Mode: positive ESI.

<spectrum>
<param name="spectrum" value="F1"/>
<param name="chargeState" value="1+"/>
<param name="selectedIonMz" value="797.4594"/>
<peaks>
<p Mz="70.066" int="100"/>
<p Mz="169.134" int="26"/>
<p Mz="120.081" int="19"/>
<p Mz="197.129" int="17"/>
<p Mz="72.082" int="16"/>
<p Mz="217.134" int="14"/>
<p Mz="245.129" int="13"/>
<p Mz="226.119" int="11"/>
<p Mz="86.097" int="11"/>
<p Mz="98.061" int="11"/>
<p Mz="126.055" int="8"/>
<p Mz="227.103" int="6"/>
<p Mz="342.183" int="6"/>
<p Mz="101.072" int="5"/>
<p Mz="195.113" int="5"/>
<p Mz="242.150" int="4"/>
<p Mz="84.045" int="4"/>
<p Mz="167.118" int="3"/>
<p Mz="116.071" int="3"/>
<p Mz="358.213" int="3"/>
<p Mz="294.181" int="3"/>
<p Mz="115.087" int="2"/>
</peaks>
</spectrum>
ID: Tentative composition C40H61N8O9+. Estimated probability 0.81. tR 5.7 min.
Fragment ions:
342.183 C19H24N3O3+
245.129 C14H17N2O2+
227.103 C10H15N2O4+
226.119 C10H16N3O3+
217.134 C13H17N2O+
197.129 C10H17N2O2+
195.113 C10H15N2O2+
169.134 C9H17N2O+
126.055 C6H8NO2+
120.081 C8H10N+
101.072 C4H9N2O+
98.061 C5H8NO+
86.097 C5H12N+
72.082 C4H10N+
70.066 C4H8N+

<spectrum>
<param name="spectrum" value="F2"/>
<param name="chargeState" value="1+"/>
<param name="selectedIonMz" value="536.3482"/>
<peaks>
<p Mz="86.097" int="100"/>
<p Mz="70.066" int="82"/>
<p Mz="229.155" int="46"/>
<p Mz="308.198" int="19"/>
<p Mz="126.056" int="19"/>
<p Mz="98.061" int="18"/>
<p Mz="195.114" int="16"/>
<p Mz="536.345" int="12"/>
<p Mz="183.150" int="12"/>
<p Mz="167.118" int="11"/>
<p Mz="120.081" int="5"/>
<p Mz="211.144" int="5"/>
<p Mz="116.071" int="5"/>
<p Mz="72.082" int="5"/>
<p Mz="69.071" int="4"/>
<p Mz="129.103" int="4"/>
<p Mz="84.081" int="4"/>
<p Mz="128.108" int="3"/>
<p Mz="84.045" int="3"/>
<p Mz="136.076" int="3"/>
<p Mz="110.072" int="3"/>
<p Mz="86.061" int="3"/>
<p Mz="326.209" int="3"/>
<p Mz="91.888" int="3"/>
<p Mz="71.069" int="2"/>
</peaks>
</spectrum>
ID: Small ions: 167.118 C9H15N2O+, 126.056 C6H8NO2+, 120.081 C8H10N+, 98.061 C5H8NO+, 86.097 C5H12N+, 70.066 C4H8N+. tR 5.0 min.

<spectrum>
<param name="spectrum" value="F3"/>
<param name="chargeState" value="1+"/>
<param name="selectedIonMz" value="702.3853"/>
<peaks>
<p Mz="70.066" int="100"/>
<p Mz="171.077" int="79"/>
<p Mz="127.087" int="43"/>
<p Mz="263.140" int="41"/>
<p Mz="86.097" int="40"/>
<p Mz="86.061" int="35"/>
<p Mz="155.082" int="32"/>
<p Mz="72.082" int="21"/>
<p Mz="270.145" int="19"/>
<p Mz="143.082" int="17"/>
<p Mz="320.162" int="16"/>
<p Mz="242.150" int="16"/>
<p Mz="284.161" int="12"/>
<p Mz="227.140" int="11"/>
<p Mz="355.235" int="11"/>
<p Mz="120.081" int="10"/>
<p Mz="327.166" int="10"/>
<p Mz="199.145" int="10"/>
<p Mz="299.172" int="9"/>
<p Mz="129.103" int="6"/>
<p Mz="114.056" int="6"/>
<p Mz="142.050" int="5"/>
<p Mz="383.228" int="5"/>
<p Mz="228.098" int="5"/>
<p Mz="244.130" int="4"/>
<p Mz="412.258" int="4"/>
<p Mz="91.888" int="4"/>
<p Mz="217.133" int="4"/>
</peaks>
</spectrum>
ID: Tentative composition C34H52N7O9+. Estimated probability 0.76. tR 5.4 min.
Fragment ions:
412.258 C19H34N5O5+
383.228 C17H35O9+
327.166 C13H27O9+
284.161 C13H22N3O4+
270.145 C12H20N3O4+
263.140 C14H19N2O3+
244.130 C10H18N3O4+
242.150 C11H20N3O3+
228.098 C9H14N3O4+
227.140 C11H19N2O3+
199.145 C10H19N2O2+
171.077 C7H11N2O3+
155.082 C7H11N2O2+
143.082 C6H11N2O2+
142.050 C6H8NO3+
129.103 C6H13N2O+
127.087 C6H11N2O+
120.081 C8H10N+
114.056 C5H8NO2+
86.097 C5H12N+
86.061 C4H8NO+
72.082 C4H10N+
70.066 C4H8N+

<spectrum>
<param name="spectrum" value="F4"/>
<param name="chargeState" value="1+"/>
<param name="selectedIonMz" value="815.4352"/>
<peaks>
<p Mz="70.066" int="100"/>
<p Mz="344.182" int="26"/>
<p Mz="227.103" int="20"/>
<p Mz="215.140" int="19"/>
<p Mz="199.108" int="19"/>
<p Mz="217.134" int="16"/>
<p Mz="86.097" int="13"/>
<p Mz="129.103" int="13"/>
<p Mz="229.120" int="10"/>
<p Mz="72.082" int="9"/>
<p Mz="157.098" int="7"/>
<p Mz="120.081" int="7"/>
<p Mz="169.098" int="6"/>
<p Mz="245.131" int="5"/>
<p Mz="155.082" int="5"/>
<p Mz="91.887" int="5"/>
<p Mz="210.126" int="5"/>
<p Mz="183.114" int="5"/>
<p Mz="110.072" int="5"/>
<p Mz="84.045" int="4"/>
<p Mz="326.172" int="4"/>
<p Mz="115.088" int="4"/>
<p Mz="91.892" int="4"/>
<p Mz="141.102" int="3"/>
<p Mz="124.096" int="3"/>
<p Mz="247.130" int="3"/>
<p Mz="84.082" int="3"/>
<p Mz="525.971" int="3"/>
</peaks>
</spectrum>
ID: Small ions: 169.098 C8H13N2O2+, 157.098 C7H13N2O2+, 155.082 C7H11N2O2+, 129.103 C6H13N2O+, 120.081 C8H10N+, 86.097 C5H12N+, 70.066 C4H8N+. tR 5.6 min.

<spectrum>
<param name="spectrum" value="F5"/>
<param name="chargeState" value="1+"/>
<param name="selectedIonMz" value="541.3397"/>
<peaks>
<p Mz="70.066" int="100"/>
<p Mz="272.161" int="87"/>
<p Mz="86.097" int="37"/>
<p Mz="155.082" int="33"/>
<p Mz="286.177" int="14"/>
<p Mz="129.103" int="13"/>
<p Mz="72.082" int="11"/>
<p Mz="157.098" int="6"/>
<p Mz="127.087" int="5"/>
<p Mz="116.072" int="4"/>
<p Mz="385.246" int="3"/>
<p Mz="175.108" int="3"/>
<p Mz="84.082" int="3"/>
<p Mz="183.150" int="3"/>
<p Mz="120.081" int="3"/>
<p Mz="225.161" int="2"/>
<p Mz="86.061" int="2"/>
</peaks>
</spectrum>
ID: Small ions: 157.098 C7H13N2O2+, 155.082 C7H11N2O2+, 129.103 C6H13N2O+, 86.097 C5H12N+, 72.082 C4H10N+, 70.066 C4H8N+. Candidate ion formulas, none certain: C30H45N4O5+ 0.14. tR 5.0 min.

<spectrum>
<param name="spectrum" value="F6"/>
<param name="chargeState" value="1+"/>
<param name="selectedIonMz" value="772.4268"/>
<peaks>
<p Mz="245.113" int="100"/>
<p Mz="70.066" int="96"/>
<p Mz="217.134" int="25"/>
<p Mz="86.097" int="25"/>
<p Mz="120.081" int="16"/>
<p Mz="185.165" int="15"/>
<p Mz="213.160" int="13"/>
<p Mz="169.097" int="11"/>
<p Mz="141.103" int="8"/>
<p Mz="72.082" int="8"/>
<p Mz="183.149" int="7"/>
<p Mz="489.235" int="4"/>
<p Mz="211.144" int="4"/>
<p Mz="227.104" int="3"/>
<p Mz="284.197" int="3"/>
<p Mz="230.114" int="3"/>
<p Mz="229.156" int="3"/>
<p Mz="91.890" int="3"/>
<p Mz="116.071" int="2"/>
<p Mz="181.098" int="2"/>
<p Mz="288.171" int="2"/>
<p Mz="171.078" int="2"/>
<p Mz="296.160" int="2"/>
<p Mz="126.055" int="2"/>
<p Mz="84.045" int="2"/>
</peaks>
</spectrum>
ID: Likely formula C38H57N7O10 ([M+H]+, ion C38H58N7O10+). Class: Polypeptides. Estimated probability 0.89. tR 5.4 min.
Possible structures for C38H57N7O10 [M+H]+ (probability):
CC(C)CC(N)C(=O)NC(C(=O)NC(C)C(=O)N1CCCC1C(=O)NC(Cc1ccccc1)C(=O)N1CCCC1C(=O)NC(CCC(=O)O)C(=O)O)C(C)C (in silico), p=0.13
something else, p=0.87
Fragment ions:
489.235 C24H33N4O7+
245.113 C8H15N5O4+•
217.134 C13H17N2O+
213.160 C11H21N2O2+
185.165 C10H21N2O+
183.149 C10H19N2O+
169.097 C8H13N2O2+
141.103 C7H13N2O+
120.081 C8H10N+
86.097 C5H12N+
72.082 C4H10N+
70.066 C4H8N+

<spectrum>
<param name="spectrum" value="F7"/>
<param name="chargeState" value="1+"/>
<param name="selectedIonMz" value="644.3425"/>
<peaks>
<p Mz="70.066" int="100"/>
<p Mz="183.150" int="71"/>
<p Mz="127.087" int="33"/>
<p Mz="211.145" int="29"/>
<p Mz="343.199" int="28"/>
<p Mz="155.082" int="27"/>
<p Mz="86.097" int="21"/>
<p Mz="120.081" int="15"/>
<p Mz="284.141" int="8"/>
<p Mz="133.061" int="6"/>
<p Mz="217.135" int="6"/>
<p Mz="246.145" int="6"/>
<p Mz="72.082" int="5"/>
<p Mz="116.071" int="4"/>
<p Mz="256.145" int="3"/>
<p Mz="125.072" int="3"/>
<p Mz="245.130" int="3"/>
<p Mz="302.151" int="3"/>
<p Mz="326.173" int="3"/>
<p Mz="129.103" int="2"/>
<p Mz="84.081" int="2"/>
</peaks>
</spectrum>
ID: Tentative composition C31H46N7O8+. Class: Polypeptides. Estimated probability 0.86. tR 4.9 min.
Fragment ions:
343.199 C15H27N4O5+
284.141 C16H18N3O2+
246.145 C10H20N3O4+
217.135 C13H17N2O+
211.145 C11H19N2O2+
183.150 C10H19N2O+
155.082 C7H11N2O2+
133.061 C4H9N2O3+
127.087 C6H11N2O+
120.081 C8H10N+
116.071 C5H10NO2+
86.097 C5H12N+
72.082 C4H10N+
70.066 C4H8N+

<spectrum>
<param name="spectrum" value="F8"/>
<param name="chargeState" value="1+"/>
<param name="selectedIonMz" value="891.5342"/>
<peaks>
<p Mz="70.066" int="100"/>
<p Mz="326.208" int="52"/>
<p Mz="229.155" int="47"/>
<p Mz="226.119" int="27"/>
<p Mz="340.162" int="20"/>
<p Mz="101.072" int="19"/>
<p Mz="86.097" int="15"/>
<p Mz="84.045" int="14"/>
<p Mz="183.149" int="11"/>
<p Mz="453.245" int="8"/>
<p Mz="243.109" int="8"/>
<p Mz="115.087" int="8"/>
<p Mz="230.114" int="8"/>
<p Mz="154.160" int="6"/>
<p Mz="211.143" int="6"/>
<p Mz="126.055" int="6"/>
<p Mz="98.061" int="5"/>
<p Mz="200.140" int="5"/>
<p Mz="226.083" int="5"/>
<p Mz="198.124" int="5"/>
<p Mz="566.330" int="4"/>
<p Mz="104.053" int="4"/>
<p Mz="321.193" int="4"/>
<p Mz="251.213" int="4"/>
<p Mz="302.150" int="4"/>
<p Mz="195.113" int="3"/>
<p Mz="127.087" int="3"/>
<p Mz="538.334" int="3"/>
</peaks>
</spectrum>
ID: [M+H]+ of C42H70N10O11; a weak lead is CCC(C)C(NC(=O)C(CC(N)=O)NC(=O)C(CCC(N)=O)NC(=O)C1CCCN1C(=O)C(N)CC(C)C)C(=O)N1CCCC1C(=O)N1CCCC1C(=O)NC(CC(C)C)C(=O)O or something close to it. Estimated probability 0.52. tR 5.5 min.
Possible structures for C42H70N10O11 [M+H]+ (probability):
CCC(C)C(NC(=O)C(CC(N)=O)NC(=O)C(CCC(N)=O)NC(=O)C1CCCN1C(=O)C(N)CC(C)C)C(=O)N1CCCC1C(=O)N1CCCC1C(=O)NC(CC(C)C)C(=O)O, p=0.35
something else, p=0.65
Fragment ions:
326.208 C16H28N3O4+
230.114 C9H16N3O4+
229.155 C11H21N2O3+
226.119 C10H16N3O3+
200.140 C9H18N3O2+
198.124 C9H16N3O2+
183.149 C10H19N2O+
154.160 C10H20N+
126.055 C6H8NO2+
115.087 C5H11N2O+
101.072 C4H9N2O+
98.061 C5H8NO+
86.097 C5H12N+
84.045 C4H6NO+
70.066 C4H8N+

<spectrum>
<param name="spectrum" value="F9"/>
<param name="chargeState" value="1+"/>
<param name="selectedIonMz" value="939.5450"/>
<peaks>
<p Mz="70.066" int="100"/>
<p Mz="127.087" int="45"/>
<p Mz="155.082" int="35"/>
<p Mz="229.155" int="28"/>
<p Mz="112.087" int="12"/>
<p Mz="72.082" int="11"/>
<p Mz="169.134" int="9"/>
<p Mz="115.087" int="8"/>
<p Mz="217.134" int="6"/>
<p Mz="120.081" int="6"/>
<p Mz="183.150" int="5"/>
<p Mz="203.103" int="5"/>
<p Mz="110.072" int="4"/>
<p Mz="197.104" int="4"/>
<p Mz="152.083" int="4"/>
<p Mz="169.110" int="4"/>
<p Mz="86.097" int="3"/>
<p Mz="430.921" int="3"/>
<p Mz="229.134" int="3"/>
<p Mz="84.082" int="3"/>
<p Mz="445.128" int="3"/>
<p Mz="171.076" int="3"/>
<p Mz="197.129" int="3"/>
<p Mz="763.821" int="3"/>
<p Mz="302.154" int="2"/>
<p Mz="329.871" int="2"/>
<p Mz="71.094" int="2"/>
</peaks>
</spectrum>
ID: Tentative composition C45H71N12O10+. Estimated probability 0.61. tR 5.1 min.
Fragment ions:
229.155 C11H21N2O3+
217.134 C13H17N2O+
203.103 C8H15N2O4+
183.150 C10H19N2O+
169.134 C9H17N2O+
155.082 C7H11N2O2+
127.087 C6H11N2O+
120.081 C8H10N+
115.087 C5H11N2O+
112.087 C5H10N3+
110.072 C5H8N3+
72.082 C4H10N+
70.066 C4H8N+

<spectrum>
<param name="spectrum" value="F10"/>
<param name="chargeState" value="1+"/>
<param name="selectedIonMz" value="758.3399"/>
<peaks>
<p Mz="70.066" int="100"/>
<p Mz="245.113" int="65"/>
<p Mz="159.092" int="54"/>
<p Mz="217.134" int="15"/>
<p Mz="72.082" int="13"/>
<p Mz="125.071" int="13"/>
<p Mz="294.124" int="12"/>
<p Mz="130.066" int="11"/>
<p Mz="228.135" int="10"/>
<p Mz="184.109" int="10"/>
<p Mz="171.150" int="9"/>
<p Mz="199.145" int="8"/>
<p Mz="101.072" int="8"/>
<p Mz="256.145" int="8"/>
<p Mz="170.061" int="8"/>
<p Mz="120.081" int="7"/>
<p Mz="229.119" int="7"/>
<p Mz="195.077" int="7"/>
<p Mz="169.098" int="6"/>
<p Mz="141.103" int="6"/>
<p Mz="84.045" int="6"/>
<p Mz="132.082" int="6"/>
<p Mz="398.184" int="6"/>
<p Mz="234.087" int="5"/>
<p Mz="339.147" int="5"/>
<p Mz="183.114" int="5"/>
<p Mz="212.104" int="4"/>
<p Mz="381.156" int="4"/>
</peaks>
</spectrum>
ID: Small ions: 171.150 C9H19N2O+, 169.098 C8H13N2O2+, 159.092 C10H11N2+, 141.103 C7H13N2O+, 132.082 C9H10N+, 130.066 C9H8N+, 125.071 C6H9N2O+, 120.081 C8H10N+, 101.072 C4H9N2O+, 84.045 C4H6NO+, 72.082 C4H10N+. tR 5.0 min.

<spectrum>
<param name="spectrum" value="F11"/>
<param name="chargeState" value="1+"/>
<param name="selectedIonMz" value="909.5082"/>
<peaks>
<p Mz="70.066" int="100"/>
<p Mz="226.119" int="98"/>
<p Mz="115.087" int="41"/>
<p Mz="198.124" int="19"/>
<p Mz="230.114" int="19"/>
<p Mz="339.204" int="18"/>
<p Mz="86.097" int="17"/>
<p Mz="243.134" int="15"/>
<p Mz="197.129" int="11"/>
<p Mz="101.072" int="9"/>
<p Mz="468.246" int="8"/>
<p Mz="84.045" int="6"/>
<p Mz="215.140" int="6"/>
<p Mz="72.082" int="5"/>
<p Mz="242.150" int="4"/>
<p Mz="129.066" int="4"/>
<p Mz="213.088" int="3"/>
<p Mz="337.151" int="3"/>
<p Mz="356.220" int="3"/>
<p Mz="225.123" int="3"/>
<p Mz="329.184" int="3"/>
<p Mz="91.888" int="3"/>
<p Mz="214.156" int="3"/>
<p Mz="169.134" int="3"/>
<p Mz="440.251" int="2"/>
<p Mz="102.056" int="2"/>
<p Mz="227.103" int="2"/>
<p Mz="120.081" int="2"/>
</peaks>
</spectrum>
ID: Small ions: 115.087 C5H11N2O+, 101.072 C4H9N2O+, 86.097 C5H12N+, 84.045 C4H6NO+, 70.066 C4H8N+. tR 5.0 min.

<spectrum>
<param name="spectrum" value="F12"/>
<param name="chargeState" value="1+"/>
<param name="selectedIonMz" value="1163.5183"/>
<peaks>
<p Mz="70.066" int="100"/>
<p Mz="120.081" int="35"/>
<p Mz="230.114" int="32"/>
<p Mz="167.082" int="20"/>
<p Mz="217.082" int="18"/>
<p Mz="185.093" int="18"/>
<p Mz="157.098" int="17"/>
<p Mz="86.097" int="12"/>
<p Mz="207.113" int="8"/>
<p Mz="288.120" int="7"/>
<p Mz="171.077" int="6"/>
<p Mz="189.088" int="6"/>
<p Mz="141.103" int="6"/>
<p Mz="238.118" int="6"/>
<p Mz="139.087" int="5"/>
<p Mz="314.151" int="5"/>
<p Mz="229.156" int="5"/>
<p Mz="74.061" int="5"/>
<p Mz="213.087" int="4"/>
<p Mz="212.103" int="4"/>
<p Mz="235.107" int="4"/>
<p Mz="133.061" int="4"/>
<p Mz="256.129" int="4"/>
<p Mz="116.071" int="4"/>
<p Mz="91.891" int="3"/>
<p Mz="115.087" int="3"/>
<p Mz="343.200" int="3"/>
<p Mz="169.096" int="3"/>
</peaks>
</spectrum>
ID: Small ions: 171.077 C7H11N2O3+, 167.082 C8H11N2O2+, 157.098 C7H13N2O2+, 141.103 C7H13N2O+, 139.087 C7H11N2O+, 120.081 C8H10N+, 86.097 C5H12N+, 70.066 C4H8N+. tR 5.1 min.

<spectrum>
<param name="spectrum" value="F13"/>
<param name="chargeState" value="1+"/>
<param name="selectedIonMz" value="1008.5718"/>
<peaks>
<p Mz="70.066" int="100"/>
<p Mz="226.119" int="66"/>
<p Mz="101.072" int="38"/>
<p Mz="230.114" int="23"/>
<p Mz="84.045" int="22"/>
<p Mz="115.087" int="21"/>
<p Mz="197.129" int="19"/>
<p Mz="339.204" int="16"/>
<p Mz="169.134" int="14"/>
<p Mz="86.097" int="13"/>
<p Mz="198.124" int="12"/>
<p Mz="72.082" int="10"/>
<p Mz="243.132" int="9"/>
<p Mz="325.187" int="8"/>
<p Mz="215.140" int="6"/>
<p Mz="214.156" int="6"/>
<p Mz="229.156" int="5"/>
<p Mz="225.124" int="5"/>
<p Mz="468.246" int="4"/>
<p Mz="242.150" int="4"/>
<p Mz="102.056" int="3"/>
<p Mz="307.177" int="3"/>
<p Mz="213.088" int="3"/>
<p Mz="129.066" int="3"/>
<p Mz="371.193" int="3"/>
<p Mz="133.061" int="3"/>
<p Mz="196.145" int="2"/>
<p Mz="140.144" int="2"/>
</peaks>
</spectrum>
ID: Tentative composition C46H78N11O14+. Estimated probability 0.89. tR 5.4 min.
Fragment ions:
242.150 C11H20N3O3+
230.114 C9H16N3O4+
229.156 C11H21N2O3+
226.119 C10H16N3O3+
225.124 C11H17N2O3+
215.140 C10H19N2O3+
214.156 C10H20N3O2+
198.124 C9H16N3O2+
197.129 C10H17N2O2+
169.134 C9H17N2O+
115.087 C5H11N2O+
101.072 C4H9N2O+
86.097 C5H12N+
84.045 C4H6NO+
72.082 C4H10N+
70.066 C4H8N+

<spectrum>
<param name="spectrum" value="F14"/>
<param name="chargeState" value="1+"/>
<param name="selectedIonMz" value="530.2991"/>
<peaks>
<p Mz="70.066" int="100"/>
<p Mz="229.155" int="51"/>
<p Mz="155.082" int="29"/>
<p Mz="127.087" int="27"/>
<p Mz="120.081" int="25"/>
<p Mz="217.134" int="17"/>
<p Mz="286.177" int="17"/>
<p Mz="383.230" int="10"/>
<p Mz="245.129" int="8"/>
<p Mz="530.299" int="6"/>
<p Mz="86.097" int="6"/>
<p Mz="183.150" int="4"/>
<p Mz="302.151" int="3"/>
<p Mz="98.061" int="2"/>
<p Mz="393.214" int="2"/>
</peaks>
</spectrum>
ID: [M+H]+ of C27H39N5O6; a weak lead is CCC(C)C(NC(=O)C1CCCN1C(=O)CNC(=O)C1CCCN1C(=O)C(N)Cc1ccccc1)C(=O)O or something close to it. Class: Polypeptides. Estimated probability 0.53. tR 5.3 min.
Possible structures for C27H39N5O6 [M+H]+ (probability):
CCC(C)C(NC(=O)C1CCCN1C(=O)CNC(=O)C1CCCN1C(=O)C(N)Cc1ccccc1)C(=O)O, p=0.40
CC(C)CC(NC(=O)C1CCCN1C(=O)CNC(=O)C1CCCN1C(=O)C(N)Cc1ccccc1)C(=O)O (in silico), p=0.04
something else, p=0.56
Fragment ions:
530.299 C27H40N5O6+ precursor
383.230 C18H31N4O5+
286.177 C13H24N3O4+
245.129 C14H17N2O2+
229.155 C11H21N2O3+
217.134 C13H17N2O+
183.150 C10H19N2O+
155.082 C7H11N2O2+
127.087 C6H11N2O+
120.081 C8H10N+
86.097 C5H12N+
70.066 C4H8N+

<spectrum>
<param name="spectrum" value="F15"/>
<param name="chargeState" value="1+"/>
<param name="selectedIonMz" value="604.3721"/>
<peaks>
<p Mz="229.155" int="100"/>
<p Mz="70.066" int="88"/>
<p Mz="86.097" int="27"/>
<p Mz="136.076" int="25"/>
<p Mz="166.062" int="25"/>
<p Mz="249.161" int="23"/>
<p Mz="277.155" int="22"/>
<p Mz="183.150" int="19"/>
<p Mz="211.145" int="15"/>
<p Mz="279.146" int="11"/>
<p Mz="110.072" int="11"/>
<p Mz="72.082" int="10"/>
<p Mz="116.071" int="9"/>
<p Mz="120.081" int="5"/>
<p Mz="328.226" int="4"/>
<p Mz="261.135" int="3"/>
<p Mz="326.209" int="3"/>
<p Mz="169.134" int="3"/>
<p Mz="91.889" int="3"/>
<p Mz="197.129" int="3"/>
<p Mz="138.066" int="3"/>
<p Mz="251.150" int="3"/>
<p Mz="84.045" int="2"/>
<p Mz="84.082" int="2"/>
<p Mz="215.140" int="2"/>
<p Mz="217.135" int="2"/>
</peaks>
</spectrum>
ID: [M+H]+ of C31H49N5O7; a weak lead is CCC(C)C(NC(=O)C(N)Cc1ccc(O)cc1)C(=O)NC(C(=O)N1CCCC1C(=O)NC(CC(C)C)C(=O)O)C(C)C or something close to it. Class: Polypeptides. Estimated probability 0.52. tR 5.6 min.
Possible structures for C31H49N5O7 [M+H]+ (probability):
CCC(C)C(NC(=O)C(N)Cc1ccc(O)cc1)C(=O)NC(C(=O)N1CCCC1C(=O)NC(CC(C)C)C(=O)O)C(C)C, p=0.10
something else, p=0.90
Fragment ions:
279.146 C13H19N4O3+
277.155 C15H21N2O3+
249.161 C14H21N2O2+
229.155 C11H21N2O3+
211.145 C11H19N2O2+
183.150 C10H19N2O+
166.062 C7H8N3O2+
136.076 C8H10NO+
120.081 C8H10N+
116.071 C5H10NO2+
110.072 C5H8N3+
86.097 C5H12N+
72.082 C4H10N+
70.066 C4H8N+

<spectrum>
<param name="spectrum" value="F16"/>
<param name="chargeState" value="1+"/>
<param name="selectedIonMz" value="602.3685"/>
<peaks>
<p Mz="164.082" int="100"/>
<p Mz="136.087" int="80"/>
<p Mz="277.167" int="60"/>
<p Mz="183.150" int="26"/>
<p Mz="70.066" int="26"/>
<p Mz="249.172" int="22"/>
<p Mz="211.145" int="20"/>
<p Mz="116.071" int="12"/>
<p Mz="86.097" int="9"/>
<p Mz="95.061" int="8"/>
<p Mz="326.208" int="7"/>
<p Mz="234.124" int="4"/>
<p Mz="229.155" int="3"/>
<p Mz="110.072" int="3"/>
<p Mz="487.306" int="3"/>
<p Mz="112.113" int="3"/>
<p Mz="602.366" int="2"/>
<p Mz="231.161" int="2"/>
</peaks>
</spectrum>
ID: Small ions: 136.087 C7H10N3+, 116.071 C5H10NO2+, 95.061 C5H7N2+, 86.097 C5H12N+, 70.066 C4H8N+. tR 5.2 min.

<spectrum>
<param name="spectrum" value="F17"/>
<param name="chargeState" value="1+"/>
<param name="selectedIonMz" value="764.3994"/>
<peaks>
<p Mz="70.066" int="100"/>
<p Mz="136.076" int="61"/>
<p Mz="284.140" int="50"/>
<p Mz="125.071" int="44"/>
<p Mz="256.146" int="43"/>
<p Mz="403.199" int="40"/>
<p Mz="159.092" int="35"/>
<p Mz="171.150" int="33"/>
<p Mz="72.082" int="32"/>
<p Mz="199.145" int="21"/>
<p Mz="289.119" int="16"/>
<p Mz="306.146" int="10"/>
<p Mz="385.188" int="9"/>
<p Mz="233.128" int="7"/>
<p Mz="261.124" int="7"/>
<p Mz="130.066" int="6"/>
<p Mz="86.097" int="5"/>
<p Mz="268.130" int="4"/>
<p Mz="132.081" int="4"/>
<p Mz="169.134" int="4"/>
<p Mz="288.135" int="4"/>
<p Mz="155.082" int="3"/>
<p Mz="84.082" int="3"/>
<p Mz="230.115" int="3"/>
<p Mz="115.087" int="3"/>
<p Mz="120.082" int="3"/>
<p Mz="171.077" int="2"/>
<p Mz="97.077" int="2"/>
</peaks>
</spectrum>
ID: Likely CC(C)C(N)C(=O)NC(C(=O)NC(Cc1ccc(O)cc1)C(=O)N1CCCC1C(=O)NC(Cc1c[nH]c2ccccc12)C(=O)NC(C(=O)O)C(C)O)C(C)C or a close isomer (C39H53N7O9, [M+H]+). Class: Polypeptides. Estimated probability 0.78. tR 5.6 min.
Possible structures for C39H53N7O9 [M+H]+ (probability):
CC(C)C(N)C(=O)NC(C(=O)NC(Cc1ccc(O)cc1)C(=O)N1CCCC1C(=O)NC(Cc1c[nH]c2ccccc12)C(=O)NC(C(=O)O)C(C)O)C(C)C, p=0.78
something else, p=0.22
Fragment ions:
306.146 C15H20N3O4+
289.119 C15H17N2O4+
284.140 C16H18N3O2+
268.130 C12H18N3O4+
261.124 C14H17N2O3+
256.146 C15H18N3O+
199.145 C10H19N2O2+
171.150 C9H19N2O+
159.092 C10H11N2+
136.076 C8H10NO+
132.081 C9H10N+
130.066 C9H8N+
125.071 C6H9N2O+
86.097 C5H12N+
72.082 C4H10N+
70.066 C4H8N+

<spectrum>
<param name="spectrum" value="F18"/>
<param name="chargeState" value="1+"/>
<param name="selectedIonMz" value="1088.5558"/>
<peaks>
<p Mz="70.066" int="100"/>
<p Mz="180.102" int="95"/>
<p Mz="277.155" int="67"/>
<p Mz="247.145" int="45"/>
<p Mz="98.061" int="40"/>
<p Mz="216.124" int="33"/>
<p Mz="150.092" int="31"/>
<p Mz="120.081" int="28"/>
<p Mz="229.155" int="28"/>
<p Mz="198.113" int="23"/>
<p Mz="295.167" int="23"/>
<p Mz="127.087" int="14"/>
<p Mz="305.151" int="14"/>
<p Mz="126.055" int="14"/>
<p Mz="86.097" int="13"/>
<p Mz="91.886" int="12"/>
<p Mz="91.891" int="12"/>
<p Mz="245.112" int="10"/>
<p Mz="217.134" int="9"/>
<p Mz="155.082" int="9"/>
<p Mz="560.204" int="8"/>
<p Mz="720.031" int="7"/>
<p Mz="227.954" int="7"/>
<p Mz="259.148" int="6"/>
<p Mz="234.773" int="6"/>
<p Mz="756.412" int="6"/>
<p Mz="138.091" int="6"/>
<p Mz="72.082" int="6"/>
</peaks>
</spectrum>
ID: Small ions: 155.082 C7H11N2O2+, 150.092 C9H12NO+, 127.087 C6H11N2O+, 126.055 C6H8NO2+, 120.081 C8H10N+, 98.061 C5H8NO+, 86.097 C5H12N+, 70.066 C4H8N+. tR 5.4 min.

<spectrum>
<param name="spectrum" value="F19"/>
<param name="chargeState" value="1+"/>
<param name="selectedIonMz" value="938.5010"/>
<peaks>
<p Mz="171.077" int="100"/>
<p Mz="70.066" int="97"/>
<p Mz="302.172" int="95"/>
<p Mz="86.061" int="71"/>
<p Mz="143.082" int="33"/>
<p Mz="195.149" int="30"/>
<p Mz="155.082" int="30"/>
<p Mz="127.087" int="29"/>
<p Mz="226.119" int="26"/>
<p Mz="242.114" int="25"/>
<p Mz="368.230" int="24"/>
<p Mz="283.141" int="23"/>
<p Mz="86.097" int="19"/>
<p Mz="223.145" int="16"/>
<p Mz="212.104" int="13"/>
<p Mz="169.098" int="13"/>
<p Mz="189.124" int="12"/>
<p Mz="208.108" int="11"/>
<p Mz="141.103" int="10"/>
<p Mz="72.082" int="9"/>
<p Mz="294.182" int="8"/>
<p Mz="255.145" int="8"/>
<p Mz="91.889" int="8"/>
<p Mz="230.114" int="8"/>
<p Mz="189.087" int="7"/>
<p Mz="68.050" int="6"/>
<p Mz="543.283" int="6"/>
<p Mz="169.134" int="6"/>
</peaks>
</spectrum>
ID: Small ions: 171.077 C7H11N2O3+, 169.134 C9H17N2O+, 169.098 C8H13N2O2+, 155.082 C7H11N2O2+, 143.082 C6H11N2O2+, 141.103 C7H13N2O+, 127.087 C6H11N2O+, 86.097 C5H12N+, 86.061 C4H8NO+, 70.066 C4H8N+, 68.050 C4H6N+. tR 4.9 min.

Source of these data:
Sample origin: Bifidobacterium longum
Acquired on: Q Exactive
Preparation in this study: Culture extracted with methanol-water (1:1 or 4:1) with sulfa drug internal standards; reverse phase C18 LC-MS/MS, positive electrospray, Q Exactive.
Time: 18 h
Treatment: no chemical mixture (control)
Method: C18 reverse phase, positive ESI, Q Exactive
Strain: ATCC 15697
Extract: methanol-water 4:1
Title: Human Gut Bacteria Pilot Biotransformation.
Tags: biotransformation, hamburger
Repository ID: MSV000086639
